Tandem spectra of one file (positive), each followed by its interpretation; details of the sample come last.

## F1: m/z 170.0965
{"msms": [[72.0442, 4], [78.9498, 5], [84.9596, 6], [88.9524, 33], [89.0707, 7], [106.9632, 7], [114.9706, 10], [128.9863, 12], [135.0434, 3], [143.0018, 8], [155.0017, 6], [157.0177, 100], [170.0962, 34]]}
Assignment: Tentative composition C12H12N+. Some main peaks are unassigned, so the spectrum may be mixed. tR 305 s.

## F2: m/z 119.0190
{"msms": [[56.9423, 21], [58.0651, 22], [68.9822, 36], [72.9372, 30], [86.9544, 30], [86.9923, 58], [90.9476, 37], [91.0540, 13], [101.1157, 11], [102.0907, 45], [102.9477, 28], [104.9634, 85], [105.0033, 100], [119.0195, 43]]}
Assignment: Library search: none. Formula: undetermined. Mass differences fit CH4O to 86.9923. tR 302 s.

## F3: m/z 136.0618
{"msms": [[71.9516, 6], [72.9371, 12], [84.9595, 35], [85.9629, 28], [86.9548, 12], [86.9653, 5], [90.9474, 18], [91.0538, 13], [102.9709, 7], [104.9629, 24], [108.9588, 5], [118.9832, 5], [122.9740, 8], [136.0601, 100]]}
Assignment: Reads as inorganic or metal-containing ion. Confidence 0.80. tR 301 s.

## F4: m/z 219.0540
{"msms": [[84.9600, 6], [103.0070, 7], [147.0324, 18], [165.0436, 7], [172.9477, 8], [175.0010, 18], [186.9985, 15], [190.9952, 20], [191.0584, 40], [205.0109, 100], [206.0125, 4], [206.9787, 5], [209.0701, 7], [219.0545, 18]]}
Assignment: Likely calcium adduct ion: CaC7H15O5+. A better scan would help confirm this. Confidence 0.75. tR 301 s.

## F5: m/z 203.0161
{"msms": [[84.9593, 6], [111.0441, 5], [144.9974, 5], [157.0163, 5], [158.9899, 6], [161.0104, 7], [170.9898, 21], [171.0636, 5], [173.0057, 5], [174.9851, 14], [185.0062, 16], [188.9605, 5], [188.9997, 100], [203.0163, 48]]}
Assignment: Likely calcium adduct ion: CaC5H11N2O2S+. Confidence 0.80. tR 303 s.

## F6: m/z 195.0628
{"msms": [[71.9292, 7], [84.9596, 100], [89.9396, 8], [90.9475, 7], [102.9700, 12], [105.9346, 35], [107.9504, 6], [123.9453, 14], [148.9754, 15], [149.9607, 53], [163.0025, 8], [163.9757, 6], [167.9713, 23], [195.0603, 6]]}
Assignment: Reads as inorganic or metal-containing ion. Confidence 0.80. tR 300 s.

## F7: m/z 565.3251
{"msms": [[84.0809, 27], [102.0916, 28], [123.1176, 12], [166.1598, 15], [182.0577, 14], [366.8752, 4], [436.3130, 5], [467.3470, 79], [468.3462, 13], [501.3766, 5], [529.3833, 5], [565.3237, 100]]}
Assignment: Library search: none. Formula candidates: C26H50N2O9P+, score 0.11. Mass differences fit H3PO4 to 467.3470. tR 302 s.

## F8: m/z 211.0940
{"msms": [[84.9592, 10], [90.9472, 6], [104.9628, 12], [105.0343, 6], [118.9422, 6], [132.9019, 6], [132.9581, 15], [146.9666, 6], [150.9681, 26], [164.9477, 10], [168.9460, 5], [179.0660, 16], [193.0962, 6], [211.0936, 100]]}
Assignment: Reads as inorganic or metal-containing ion. Confidence 0.80. tR 304 s.

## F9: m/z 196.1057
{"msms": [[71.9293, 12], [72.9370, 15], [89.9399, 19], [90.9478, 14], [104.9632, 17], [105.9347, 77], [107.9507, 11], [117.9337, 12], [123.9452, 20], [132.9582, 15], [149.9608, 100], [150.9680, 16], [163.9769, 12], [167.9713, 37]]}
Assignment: Reads as inorganic or metal-containing ion. Confidence 0.80. tR 305 s.

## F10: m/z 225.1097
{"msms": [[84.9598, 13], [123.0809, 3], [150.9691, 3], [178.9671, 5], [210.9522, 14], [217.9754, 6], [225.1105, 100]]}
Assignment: The ion is C10H18NaO4+. A better scan would help confirm this. tR 307 s.

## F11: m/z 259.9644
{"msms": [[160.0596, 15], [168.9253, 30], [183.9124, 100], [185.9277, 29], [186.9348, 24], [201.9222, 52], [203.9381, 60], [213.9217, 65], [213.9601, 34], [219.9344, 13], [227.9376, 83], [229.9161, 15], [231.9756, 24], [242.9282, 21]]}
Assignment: Reads as inorganic or metal-containing ion. Confidence 0.80. tR 308 s.

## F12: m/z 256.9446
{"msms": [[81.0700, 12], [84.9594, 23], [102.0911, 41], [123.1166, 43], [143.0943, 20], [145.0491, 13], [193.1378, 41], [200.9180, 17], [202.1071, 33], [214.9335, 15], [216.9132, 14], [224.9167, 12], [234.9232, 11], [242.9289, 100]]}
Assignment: Reads as inorganic or metal-containing ion. A better scan would help confirm this. Confidence 0.78. tR 306 s.

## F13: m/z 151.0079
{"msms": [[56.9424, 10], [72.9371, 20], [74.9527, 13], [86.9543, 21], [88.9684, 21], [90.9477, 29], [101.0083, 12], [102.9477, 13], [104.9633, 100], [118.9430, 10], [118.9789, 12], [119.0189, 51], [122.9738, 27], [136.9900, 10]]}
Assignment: Reads as inorganic or metal-containing ion. Confidence 0.80. tR 303 s.

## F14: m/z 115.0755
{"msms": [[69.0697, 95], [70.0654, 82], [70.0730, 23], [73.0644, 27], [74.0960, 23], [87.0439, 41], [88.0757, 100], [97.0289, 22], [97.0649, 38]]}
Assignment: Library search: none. Formula: undetermined. Mass differences fit H2O to 97.0649, C2H4 to 87.0439, C2H2O to 73.0644, CH2O2 to 69.0697. tR 299 s.

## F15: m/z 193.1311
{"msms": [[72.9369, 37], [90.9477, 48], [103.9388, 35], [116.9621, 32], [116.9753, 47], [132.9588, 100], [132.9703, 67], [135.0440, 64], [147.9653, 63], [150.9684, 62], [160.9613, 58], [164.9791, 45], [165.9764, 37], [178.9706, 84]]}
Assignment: Reads as inorganic or metal-containing ion. A better scan would help confirm this. Confidence 0.78. tR 303 s.

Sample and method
Study organism: Mus musculus
Instrument: Q Exactive HF
Dataset: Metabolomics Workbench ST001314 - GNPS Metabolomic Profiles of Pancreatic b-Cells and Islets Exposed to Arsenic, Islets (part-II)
